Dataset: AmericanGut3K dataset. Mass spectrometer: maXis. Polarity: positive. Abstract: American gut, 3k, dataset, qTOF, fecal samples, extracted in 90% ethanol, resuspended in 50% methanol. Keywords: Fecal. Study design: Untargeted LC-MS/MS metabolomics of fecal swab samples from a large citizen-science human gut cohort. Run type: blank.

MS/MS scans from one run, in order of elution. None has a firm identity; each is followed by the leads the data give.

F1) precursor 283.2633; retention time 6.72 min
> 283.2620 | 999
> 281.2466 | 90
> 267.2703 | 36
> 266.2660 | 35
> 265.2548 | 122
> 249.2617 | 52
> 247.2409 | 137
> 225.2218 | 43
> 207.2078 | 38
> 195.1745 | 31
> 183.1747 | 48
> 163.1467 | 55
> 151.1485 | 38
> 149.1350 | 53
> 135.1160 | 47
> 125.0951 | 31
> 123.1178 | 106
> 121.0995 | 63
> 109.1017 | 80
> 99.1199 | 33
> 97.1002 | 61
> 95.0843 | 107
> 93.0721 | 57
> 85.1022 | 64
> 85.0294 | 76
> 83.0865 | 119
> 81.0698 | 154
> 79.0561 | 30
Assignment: Composition C18H35O2+; not identified further. A better scan would help confirm this.

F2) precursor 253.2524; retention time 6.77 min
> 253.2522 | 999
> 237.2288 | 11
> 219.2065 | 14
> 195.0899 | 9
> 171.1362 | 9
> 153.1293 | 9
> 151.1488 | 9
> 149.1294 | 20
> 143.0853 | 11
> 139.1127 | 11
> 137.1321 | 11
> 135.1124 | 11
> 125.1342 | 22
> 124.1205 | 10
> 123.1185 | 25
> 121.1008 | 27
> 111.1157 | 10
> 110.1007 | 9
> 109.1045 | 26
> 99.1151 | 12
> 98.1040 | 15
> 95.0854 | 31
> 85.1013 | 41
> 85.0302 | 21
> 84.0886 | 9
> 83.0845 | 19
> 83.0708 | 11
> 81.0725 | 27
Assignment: Composition C17H33O+; not identified further.

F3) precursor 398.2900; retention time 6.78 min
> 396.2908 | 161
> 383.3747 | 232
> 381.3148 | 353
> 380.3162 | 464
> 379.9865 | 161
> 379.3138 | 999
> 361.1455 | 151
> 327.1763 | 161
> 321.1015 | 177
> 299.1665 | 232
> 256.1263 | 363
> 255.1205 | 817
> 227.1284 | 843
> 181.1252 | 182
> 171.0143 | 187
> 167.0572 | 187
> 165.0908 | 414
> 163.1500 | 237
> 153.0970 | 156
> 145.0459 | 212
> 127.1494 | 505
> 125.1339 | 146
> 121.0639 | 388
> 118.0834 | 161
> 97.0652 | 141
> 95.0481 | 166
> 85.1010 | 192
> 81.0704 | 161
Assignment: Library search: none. Formula: undetermined. Small ions: 97.0652 C6H9O+, 85.1010 C6H13+, 81.0704 C6H9+.

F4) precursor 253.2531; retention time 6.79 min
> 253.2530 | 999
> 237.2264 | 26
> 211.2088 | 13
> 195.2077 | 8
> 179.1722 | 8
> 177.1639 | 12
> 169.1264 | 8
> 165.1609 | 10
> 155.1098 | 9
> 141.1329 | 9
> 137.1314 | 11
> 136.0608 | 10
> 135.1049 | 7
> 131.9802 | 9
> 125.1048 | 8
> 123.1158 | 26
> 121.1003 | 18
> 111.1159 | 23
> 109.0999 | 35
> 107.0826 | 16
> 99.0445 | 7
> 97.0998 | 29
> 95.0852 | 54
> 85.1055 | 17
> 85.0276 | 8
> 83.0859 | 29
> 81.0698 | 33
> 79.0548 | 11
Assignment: Composition C17H33O+; not identified further.

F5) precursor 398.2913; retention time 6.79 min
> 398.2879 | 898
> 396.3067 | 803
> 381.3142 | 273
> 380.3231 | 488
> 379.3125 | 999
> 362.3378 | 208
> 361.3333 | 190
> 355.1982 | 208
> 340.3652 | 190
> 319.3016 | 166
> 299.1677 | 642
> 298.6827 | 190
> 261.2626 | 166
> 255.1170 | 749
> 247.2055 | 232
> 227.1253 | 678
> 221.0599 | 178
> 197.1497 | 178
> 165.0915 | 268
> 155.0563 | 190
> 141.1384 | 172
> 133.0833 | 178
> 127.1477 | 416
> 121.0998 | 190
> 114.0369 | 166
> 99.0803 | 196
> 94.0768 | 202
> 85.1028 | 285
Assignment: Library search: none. Formula: undetermined. Small ions: 165.0915 C10H13O2+, 141.1384 C8H17N2+, 127.1477 C9H19+.

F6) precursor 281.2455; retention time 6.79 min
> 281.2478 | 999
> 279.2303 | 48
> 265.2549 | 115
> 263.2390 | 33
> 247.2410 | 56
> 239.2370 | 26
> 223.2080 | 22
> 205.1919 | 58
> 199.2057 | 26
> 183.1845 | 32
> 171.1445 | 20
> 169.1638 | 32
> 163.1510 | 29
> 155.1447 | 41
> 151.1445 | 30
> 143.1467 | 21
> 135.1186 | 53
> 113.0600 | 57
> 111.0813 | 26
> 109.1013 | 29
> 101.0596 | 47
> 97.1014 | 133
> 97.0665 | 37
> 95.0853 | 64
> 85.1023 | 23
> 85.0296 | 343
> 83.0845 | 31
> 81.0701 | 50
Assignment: Best ion formula, uncertain: C18H33O2+. A better scan would help confirm this.

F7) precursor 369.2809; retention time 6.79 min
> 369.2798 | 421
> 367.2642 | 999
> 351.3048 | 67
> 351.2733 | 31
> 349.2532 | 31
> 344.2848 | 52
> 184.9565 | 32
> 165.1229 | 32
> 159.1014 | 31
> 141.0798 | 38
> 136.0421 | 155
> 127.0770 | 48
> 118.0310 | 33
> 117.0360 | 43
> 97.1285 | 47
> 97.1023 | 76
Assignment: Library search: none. Tentative formulas, best first: C25H37O2+ 0.25.

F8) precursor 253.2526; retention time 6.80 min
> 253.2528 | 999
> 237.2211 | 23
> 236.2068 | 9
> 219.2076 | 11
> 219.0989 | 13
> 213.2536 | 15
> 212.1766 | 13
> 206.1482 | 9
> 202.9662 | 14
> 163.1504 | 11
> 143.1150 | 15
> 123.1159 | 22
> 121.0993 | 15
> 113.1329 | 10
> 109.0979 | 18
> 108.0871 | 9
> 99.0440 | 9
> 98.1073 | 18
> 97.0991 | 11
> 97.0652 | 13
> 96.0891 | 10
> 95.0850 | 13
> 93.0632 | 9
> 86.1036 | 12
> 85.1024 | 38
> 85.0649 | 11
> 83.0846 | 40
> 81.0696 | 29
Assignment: Composition C17H33O+; not identified further.

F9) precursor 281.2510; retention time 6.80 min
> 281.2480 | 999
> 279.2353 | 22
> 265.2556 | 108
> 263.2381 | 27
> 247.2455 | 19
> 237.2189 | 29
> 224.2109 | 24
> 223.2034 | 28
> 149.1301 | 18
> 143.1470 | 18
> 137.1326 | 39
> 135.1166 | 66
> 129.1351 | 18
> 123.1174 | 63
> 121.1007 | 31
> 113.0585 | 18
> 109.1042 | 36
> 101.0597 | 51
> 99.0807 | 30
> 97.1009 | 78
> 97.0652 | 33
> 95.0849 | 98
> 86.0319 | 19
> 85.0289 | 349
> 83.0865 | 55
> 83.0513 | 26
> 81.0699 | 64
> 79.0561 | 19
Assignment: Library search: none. Formula: undetermined. Small ions: 81.0699 C6H9+.

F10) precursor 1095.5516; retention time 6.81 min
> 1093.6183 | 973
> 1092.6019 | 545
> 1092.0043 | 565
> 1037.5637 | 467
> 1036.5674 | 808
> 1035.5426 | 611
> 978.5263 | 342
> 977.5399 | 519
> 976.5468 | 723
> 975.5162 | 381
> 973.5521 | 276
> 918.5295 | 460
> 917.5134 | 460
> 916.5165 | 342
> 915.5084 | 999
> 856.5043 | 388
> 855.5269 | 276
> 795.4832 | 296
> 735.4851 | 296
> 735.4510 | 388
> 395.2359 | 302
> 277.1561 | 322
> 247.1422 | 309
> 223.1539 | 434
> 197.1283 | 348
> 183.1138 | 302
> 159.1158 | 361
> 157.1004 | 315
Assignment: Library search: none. Formula: undetermined. Small ions: 159.1158 C12H15+, 157.1004 C12H13+.

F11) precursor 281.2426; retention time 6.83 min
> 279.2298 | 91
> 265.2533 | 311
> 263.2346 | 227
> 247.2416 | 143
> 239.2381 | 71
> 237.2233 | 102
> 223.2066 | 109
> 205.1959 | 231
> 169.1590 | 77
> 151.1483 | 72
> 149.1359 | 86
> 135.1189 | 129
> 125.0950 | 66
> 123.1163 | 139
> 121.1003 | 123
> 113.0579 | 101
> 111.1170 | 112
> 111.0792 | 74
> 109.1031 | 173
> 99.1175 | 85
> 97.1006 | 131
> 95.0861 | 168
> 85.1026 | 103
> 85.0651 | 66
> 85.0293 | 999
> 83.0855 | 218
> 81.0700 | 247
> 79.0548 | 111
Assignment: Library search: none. Formula: undetermined. Small ions: 81.0700 C6H9+, 79.0548 C6H7+.

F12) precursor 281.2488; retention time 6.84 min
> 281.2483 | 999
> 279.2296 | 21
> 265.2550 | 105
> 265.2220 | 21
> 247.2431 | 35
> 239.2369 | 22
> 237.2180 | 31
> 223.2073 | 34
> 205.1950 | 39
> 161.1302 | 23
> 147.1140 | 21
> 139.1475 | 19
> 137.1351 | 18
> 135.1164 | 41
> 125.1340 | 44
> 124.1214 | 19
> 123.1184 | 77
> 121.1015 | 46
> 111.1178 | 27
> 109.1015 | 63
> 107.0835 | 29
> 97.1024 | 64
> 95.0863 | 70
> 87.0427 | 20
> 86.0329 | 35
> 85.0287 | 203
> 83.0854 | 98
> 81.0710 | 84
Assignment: Best ion formula, uncertain: C18H33O2+. A better scan would help confirm this.

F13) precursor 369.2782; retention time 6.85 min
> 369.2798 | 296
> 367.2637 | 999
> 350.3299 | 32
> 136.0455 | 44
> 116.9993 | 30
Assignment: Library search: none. Tentative formulas, best first: C25H37O2+ 0.32.

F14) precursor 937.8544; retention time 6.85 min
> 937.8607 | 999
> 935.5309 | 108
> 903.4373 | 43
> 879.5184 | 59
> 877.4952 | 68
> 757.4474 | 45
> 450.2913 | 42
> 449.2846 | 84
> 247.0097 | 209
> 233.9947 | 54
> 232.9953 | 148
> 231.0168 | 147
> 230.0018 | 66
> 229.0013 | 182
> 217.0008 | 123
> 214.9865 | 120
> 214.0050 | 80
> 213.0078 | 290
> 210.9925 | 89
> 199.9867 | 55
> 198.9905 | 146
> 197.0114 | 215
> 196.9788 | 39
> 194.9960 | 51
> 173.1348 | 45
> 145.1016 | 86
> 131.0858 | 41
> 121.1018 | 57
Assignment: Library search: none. Formula: undetermined. Small ions: 145.1016 C11H13+, 131.0858 C10H11+, 121.1018 C9H13+.

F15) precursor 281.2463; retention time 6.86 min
> 281.2484 | 999 "C18H33O2+ precursor"
> 279.2269 | 25
> 265.2516 | 113
> 263.2378 | 32 "C18H31O+ (H2O lost)"
> 247.2369 | 42
> 239.2353 | 23 "C16H31O+ (C2H2O lost)"
> 237.2237 | 19
> 225.2203 | 26 "C15H29O+ (C3H4O lost)"
> 223.2081 | 32
> 205.1948 | 81 "C15H25+ (C3H8O2 lost)"
> 183.1748 | 37 "C12H23O+ (C6H10O lost)"
> 169.1622 | 22
> 167.1453 | 26
> 135.1193 | 34
> 127.0747 | 21 "C7H11O2+"
> 123.0786 | 26
> 121.0979 | 48
> 109.1007 | 62 "C8H13+"
> 97.1001 | 37 "C7H13+"
> 97.0656 | 19 "C6H9O+"
> 95.0862 | 73 "C7H11+"
> 95.0475 | 18
> 93.0704 | 19 "C7H9+"
> 85.1007 | 22 "C6H13+"
> 85.0291 | 436 "C4H5O2+"
> 83.0880 | 77
> 83.0496 | 32 "C5H7O+"
> 81.0711 | 26
Assignment: Ion C18H33O2+, likely [M+H]+ of C18H32O2; structure open. (p = 0.78).
Structure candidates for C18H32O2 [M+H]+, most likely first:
  CCCCCCCCCCCCC1CC(=O)C=C(C)O1 (in silico) (0.14)
  5,5-dihexylcyclohexane-1,3-dione, CCCCCCC1(CCCCCC)CC(=O)CC(=O)C1 (0.04)
  not listed (0.82)
